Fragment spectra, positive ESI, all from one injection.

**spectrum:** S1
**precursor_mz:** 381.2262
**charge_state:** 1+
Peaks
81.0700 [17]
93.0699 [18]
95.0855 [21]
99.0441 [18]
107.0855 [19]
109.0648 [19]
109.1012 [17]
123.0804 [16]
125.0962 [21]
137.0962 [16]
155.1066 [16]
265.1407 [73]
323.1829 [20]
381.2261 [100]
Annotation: Best ion formula, uncertain: C21H33O6+. A better scan would help confirm this. (p = 0.86). It comes off at 3.0 min.
Peak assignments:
81.0700 C6H9+
93.0699 C7H9+
95.0855 C7H11+
99.0441 C5H7O2+
107.0855 C8H11+
109.0648 C7H9O+
109.1012 C8H13+
137.0962 C9H13O+
155.1066 C9H15O2+
381.2261 C21H33O6+ (precursor)

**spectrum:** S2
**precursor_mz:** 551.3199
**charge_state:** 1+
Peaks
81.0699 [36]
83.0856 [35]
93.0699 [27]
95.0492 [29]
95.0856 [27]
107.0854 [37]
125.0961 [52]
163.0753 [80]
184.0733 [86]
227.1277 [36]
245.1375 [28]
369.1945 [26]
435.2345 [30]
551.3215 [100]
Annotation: Small ions: 107.0854 C8H11+, 95.0856 C7H11+, 93.0699 C7H9+, 83.0856 C6H11+, 81.0699 C6H9+. No confident formula. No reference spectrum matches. It comes off at 2.9 min.

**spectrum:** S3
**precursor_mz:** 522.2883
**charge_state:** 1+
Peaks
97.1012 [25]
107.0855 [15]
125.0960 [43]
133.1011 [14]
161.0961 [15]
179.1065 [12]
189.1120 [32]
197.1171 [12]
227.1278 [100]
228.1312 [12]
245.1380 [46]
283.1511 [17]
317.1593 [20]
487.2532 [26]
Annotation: Best ion formula, uncertain: C24H44NO11+. It comes off at 2.9 min.
Peak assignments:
97.1012 C7H13+
107.0855 C8H11+
161.0961 C11H13O+
179.1065 C11H15O2+
189.1120 C9H17O4+
197.1171 C11H17O3+
227.1278 C12H19O4+
245.1380 C12H21O5+
317.1593 C15H25O7+
487.2532 C24H39O10+ (loss of H2O + NH3)

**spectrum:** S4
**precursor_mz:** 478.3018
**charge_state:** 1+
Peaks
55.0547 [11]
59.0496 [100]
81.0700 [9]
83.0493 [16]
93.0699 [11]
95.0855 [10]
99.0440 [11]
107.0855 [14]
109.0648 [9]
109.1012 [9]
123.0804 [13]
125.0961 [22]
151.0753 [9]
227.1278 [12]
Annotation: C23H44NO9+; most likely C23H40O9 as [M+NH4]+. No structure assigned. (p = 0.87). It comes off at 3.0 min.
Peak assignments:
55.0547 C4H7+
59.0496 C3H7O+
81.0700 C6H9+
83.0493 C5H7O+
93.0699 C7H9+
95.0855 C7H11+
99.0440 C5H7O2+
107.0855 C8H11+
109.0648 C7H9O+
109.1012 C8H13+
151.0753 C9H11O2+
227.1278 C12H19O4+

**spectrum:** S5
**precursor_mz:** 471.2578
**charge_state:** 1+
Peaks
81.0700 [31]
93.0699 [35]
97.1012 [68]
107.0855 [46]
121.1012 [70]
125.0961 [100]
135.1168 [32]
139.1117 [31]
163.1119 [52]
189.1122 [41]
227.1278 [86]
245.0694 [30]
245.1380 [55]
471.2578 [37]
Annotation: Best ion formula, uncertain: C24H39O9+. (p = 0.88). It comes off at 3.0 min.
Peak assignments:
81.0700 C6H9+
93.0699 C7H9+
97.1012 C7H13+
107.0855 C8H11+
135.1168 C10H15+
139.1117 C9H15O+
163.1119 C11H15O+
189.1122 C9H17O4+
227.1278 C12H19O4+
245.1380 C12H21O5+
471.2578 C24H39O9+ (precursor)

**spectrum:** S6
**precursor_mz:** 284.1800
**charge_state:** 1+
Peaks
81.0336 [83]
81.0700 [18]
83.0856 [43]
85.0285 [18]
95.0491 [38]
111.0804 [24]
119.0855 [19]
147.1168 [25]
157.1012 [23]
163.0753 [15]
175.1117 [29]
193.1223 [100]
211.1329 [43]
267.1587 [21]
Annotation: Small ions: 147.1168 C11H15+, 119.0855 C9H11+, 83.0856 C6H11+, 81.0700 C6H9+. No confident formula. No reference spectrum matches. It comes off at 2.9 min.

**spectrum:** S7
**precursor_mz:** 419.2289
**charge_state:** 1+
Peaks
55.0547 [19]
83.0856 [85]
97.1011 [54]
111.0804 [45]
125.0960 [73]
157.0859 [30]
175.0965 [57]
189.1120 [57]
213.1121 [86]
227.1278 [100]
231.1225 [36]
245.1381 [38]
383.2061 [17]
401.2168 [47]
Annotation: Best ion formula, uncertain: C20H35O9+. It comes off at 2.9 min.
Peak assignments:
55.0547 C4H7+
83.0856 C6H11+
97.1011 C7H13+
111.0804 C7H11O+
157.0859 C8H13O3+
175.0965 C8H15O4+
189.1120 C9H17O4+
213.1121 C11H17O4+
227.1278 C12H19O4+
231.1225 C11H19O5+
245.1381 C12H21O5+
383.2061 C20H31O7+ (loss of 2 H2O)
401.2168 C20H33O8+ (loss of H2O)

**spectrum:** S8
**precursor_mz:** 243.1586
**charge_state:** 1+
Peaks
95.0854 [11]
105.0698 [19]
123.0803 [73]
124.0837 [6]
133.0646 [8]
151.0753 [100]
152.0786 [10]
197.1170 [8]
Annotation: C13H23O4+; most likely C13H22O4 as [M+H]+. No structure assigned. Much of the strong signal is not assigned to this ion. It comes off at 2.9 min.

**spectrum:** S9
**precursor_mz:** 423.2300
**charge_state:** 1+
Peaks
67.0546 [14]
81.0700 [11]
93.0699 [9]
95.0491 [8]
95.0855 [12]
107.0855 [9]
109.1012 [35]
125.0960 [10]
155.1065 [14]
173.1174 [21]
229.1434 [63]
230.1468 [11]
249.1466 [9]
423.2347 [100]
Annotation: Small ions: 109.1012 C8H13+, 107.0855 C8H11+, 95.0855 C7H11+, 93.0699 C7H9+, 81.0700 C6H9+, 67.0546 C5H7+. No confident formula. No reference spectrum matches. It comes off at 3.0 min.

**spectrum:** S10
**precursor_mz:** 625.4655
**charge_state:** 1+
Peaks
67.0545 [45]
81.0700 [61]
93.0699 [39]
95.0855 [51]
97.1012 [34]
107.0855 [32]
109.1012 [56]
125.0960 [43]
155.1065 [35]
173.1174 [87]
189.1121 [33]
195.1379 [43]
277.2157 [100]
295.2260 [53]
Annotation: Composition C36H65O8+; not identified further. A better scan would help confirm this. (p = 0.94). It comes off at 2.9 min.
Peak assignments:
67.0545 C5H7+
81.0700 C6H9+
93.0699 C7H9+
95.0855 C7H11+
97.1012 C7H13+
107.0855 C8H11+
109.1012 C8H13+
155.1065 C9H15O2+
173.1174 C9H17O3+
189.1121 C9H17O4+
195.1379 C12H19O2+
277.2157 C18H29O2+
295.2260 C18H31O3+

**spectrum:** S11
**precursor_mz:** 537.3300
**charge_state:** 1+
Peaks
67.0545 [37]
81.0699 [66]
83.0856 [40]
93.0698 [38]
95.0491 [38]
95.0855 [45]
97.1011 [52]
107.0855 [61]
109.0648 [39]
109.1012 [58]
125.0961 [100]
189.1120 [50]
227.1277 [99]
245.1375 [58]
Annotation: Small ions: 109.1012 C8H13+, 107.0855 C8H11+, 97.1011 C7H13+, 95.0855 C7H11+, 93.0698 C7H9+, 83.0856 C6H11+, 81.0699 C6H9+, 67.0545 C5H7+. Formula candidates: C30H50O6P+ (100% of fragment height). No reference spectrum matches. It comes off at 2.9 min.

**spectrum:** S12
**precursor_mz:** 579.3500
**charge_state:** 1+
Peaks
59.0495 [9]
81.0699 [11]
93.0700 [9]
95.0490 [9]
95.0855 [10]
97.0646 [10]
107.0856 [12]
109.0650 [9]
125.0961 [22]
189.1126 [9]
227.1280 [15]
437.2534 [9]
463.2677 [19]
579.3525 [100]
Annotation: Small ions: 107.0856 C8H11+, 95.0855 C7H11+, 93.0700 C7H9+, 81.0699 C6H9+, 59.0495 C3H7O+. Formula candidates: C32H51O9+ (100% of fragment height). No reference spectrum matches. It comes off at 3.0 min.

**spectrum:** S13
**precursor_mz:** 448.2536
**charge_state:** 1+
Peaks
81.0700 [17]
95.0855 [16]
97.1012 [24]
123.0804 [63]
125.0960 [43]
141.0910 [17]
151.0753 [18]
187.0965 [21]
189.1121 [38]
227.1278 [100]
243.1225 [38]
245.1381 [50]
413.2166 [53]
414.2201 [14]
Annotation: Best ion formula, uncertain: C21H38NO9+. It comes off at 2.9 min.
Peak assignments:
81.0700 C6H9+
95.0855 C7H11+
97.1012 C7H13+
141.0910 C8H13O2+
151.0753 C9H11O2+
187.0965 C9H15O4+
189.1121 C9H17O4+
227.1278 C12H19O4+
243.1225 C12H19O5+
245.1381 C12H21O5+
413.2166 C21H33O8+ (loss of H2O + NH3)

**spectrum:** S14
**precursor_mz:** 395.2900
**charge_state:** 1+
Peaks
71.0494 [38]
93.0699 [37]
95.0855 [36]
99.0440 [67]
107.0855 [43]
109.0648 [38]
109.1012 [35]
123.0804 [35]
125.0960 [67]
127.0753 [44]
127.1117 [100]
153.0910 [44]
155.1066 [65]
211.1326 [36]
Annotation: Small ions: 109.1012 C8H13+, 107.0855 C8H11+, 95.0855 C7H11+, 93.0699 C7H9+. No confident formula. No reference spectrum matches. It comes off at 3.0 min.

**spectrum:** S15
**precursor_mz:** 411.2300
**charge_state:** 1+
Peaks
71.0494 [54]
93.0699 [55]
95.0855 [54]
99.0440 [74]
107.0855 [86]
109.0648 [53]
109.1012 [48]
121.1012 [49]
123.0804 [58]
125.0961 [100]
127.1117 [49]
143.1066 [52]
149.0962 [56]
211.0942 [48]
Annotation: Small ions: 109.1012 C8H13+, 107.0855 C8H11+, 95.0855 C7H11+, 93.0699 C7H9+. Formula candidates: C29H31O2+ (95% of fragment height). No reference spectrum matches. It comes off at 3.0 min.

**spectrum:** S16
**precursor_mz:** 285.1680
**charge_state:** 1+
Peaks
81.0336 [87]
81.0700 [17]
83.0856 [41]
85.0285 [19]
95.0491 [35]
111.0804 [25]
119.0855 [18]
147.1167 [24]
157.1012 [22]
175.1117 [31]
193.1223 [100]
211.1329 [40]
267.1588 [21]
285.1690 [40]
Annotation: C15H25O5+; most likely C15H24O5 as [M+H]+. No structure assigned. (p = 0.72). It comes off at 3.0 min.
Peak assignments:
81.0336 C5H5O+
81.0700 C6H9+
83.0856 C6H11+
85.0285 C4H5O2+
95.0491 C6H7O+
111.0804 C7H11O+
119.0855 C9H11+
147.1167 C11H15+
157.1012 C12H13+
175.1117 C12H15O+
193.1223 C12H17O2+ (loss of C3H8O3)
211.1329 C12H19O3+ (loss of C3H6O2)
267.1588 C15H23O4+ (loss of H2O)
285.1690 C15H25O5+ (precursor)
Structure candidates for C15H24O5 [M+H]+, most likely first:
O=C(CCCCCCCc1ccco1)OCC(O)CO (in silico): 0.11
CCC=CCC1C(=O)CCC1CC(=O)OCC(O)CO: 0.10
other: 0.79

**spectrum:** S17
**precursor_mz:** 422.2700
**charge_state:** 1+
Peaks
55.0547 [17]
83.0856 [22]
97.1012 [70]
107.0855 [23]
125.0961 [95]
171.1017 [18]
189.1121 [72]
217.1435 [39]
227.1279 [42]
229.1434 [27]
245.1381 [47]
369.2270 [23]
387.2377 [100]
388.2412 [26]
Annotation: Small ions: 107.0855 C8H11+, 97.1012 C7H13+, 83.0856 C6H11+, 55.0547 C4H7+. No confident formula. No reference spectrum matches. It comes off at 2.9 min.

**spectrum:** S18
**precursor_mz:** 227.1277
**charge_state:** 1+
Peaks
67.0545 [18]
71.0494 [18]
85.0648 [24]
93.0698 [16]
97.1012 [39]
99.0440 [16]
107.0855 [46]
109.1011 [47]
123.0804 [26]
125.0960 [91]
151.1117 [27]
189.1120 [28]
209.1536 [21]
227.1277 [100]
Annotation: C12H19O4+; most likely C12H18O4 as [M+H]+. No structure assigned. (p = 0.75). It comes off at 2.9 min.
Peak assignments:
67.0545 C5H7+
71.0494 C4H7O+
85.0648 C5H9O+
93.0698 C7H9+
97.1012 C7H13+
99.0440 C5H7O2+
107.0855 C8H11+
109.1011 C8H13+
151.1117 C10H15O+ (loss of C2H4O3)
189.1120 C9H17O4+ (loss of C3H2)
227.1277 C12H19O4+ (precursor)

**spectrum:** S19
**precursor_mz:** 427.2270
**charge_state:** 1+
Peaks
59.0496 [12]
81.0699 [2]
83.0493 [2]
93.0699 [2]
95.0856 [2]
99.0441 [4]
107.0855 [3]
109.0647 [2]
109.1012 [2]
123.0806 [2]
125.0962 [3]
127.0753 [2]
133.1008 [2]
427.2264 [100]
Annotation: Small ions: 109.1012 C8H13+, 107.0855 C8H11+, 95.0856 C7H11+, 93.0699 C7H9+, 81.0699 C6H9+, 59.0496 C3H7O+. Formula candidates: C29H31O3+ (96% of fragment height); C17H35N2O10+ (96% of fragment height). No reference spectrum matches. It comes off at 2.9 min.

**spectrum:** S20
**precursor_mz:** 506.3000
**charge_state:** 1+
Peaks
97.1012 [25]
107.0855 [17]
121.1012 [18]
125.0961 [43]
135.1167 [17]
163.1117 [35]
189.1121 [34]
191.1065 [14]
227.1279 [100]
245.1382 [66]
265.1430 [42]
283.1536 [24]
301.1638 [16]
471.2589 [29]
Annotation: Best ion formula, uncertain: C24H44NO10+. (p = 0.81). It comes off at 3.0 min.
Peak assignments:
97.1012 C7H13+
107.0855 C8H11+
135.1167 C10H15+
163.1117 C11H15O+
189.1121 C9H17O4+
191.1065 C12H15O2+
227.1279 C12H19O4+
245.1382 C12H21O5+
265.1430 C15H21O4+
283.1536 C15H23O5+
301.1638 C15H25O6+
471.2589 C24H39O9+ (loss of H2O + NH3)

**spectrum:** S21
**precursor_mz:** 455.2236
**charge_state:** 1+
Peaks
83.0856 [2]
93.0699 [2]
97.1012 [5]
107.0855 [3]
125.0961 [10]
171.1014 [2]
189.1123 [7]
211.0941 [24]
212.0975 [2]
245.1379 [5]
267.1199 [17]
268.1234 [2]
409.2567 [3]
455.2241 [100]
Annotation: Best ion formula, uncertain: C21H36NaO9+. It comes off at 3.0 min.
Peak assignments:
83.0856 C6H11+
93.0699 C7H9+
97.1012 C7H13+
107.0855 C8H11+
171.1014 C9H15O3+
189.1123 C9H17O4+
211.0941 C9H16NaO4+
245.1379 C12H21O5+
267.1199 C12H20NaO5+
455.2241 C21H36NaO9+ (precursor)

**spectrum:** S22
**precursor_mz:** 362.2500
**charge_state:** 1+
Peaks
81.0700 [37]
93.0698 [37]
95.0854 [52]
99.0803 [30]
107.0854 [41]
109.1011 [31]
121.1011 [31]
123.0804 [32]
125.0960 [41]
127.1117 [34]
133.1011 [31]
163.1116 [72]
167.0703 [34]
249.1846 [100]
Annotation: C18H36NO6+; most likely C18H32O6 as [M+NH4]+. No structure assigned. (p = 0.80). It comes off at 2.9 min.
Peak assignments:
81.0700 C6H9+
93.0698 C7H9+
95.0854 C7H11+
99.0803 C6H11O+
107.0854 C8H11+
109.1011 C8H13+
127.1117 C8H15O+
163.1116 C11H15O+
167.0703 C9H11O3+
249.1846 C16H25O2+

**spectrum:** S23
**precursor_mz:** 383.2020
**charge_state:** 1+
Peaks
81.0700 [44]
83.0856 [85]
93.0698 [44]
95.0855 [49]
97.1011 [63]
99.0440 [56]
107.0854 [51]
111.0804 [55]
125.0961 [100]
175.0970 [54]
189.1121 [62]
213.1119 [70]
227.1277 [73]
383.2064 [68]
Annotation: Best ion formula, uncertain: C18H32NaO7+. Another ion of the same compound would help confirm this. (p = 0.63). It comes off at 2.9 min.
Peak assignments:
81.0700 C6H9+
83.0856 C6H11+
93.0698 C7H9+
95.0855 C7H11+
97.1011 C7H13+
99.0440 C5H7O2+
107.0854 C8H11+
111.0804 C7H11O+
175.0970 C8H15O4+
189.1121 C9H17O4+
213.1119 C11H17O4+
227.1277 C12H19O4+
383.2064 C18H32NaO7+ (precursor)

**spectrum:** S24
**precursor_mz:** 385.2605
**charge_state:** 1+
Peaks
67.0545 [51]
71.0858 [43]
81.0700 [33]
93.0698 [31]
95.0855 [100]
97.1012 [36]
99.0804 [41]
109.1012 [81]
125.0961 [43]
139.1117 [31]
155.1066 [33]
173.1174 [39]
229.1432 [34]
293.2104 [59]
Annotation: Best ion formula, uncertain: C21H37O6+. (p = 0.56). It comes off at 3.0 min.
Peak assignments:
67.0545 C5H7+
71.0858 C5H11+
81.0700 C6H9+
93.0698 C7H9+
95.0855 C7H11+
97.1012 C7H13+
99.0804 C6H11O+
109.1012 C8H13+
139.1117 C9H15O+
155.1066 C9H15O2+
173.1174 C9H17O3+
229.1432 C12H21O4+
293.2104 C18H29O3+ (loss of C3H8O3)

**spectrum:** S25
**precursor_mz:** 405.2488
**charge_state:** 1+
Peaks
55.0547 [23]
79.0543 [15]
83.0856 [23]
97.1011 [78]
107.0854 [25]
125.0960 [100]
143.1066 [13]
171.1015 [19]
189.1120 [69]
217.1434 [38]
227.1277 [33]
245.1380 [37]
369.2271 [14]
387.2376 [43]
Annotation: Best ion formula, uncertain: C20H37O8+. It comes off at 2.9 min.
Peak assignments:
55.0547 C4H7+
79.0543 C6H7+
83.0856 C6H11+
97.1011 C7H13+
107.0854 C8H11+
143.1066 C8H15O2+
171.1015 C9H15O3+
189.1120 C9H17O4+
217.1434 C11H21O4+
227.1277 C12H19O4+
245.1380 C12H21O5+
369.2271 C20H33O6+ (loss of 2 H2O)
387.2376 C20H35O7+ (loss of H2O)

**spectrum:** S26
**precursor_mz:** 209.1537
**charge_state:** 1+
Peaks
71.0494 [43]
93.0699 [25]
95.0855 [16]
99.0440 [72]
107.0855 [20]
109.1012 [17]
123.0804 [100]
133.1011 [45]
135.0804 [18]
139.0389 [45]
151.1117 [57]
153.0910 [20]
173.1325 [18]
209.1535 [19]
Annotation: C13H21O2+; most likely C13H20O2 as [M+H]+. No structure assigned. (p = 0.79). It comes off at 3.0 min.
Peak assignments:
71.0494 C4H7O+
93.0699 C7H9+
95.0855 C7H11+
99.0440 C5H7O2+
107.0855 C8H11+
109.1012 C8H13+
151.1117 C10H15O+ (loss of C3H6O)
153.0910 C9H13O2+ (loss of C4H8)
173.1325 C13H17+ (loss of 2 H2O)
209.1535 C13H21O2+ (precursor)
Structure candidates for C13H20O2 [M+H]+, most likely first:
CC(=O)C=CC12OC1(C)CCCC2(C)C: 0.11
3,5,5-trimethyl-4-(3-oxobutyl)cyclohex-2-en-1-one, CC(=O)CCC1C(C)=CC(=O)CC1(C)C: 0.09
other: 0.80

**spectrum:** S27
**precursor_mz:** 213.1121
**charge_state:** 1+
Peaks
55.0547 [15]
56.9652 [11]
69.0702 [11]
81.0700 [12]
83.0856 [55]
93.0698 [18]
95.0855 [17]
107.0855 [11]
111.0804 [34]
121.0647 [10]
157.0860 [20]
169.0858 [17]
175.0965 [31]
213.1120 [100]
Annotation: C11H17O4+; most likely C11H16O4 as [M+H]+. No structure assigned. (p = 0.79). It comes off at 2.9 min.
Peak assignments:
55.0547 C4H7+
69.0702 C5H9+
81.0700 C6H9+
83.0856 C6H11+
93.0698 C7H9+
95.0855 C7H11+
107.0855 C8H11+
111.0804 C7H11O+
121.0647 C8H9O+ (loss of C3H8O3)
157.0860 C8H13O3+ (loss of C3H4O)
169.0858 C9H13O3+ (loss of C2H4O)
175.0965 C8H15O4+ (loss of C3H2)
213.1120 C11H17O4+ (precursor)
Structure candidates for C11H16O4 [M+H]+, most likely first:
8-oxo-8-prop-2-ynoxyoctanoic acid, C#CCOC(=O)CCCCCCC(=O)O: 0.26
other: 0.74

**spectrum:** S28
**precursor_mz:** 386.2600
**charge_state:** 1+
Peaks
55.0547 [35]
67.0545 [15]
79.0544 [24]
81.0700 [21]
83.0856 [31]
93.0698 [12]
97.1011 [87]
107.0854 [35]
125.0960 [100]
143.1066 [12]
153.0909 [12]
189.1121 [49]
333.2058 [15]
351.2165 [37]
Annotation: Small ions: 107.0854 C8H11+, 97.1011 C7H13+, 93.0698 C7H9+, 83.0856 C6H11+, 81.0700 C6H9+, 79.0544 C6H7+, 67.0545 C5H7+, 55.0547 C4H7+. No confident formula. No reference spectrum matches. It comes off at 2.9 min.

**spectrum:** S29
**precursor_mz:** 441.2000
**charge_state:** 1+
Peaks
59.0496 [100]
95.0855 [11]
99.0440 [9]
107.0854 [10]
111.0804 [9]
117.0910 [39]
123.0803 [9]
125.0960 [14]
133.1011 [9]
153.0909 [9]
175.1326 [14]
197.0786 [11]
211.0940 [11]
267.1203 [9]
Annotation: Small ions: 107.0854 C8H11+, 95.0855 C7H11+, 59.0496 C3H7O+. No confident formula. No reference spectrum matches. It comes off at 2.9 min.

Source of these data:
Organism or sample type: Homo sapiens
Acquired on: Q Exactive
Study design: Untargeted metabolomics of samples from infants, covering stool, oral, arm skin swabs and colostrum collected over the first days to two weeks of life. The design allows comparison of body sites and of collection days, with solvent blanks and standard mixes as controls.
Time: day 4
Extract: ethanol-water (9:1)
Method: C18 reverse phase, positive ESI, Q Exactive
Material: oral cavity swab
Repository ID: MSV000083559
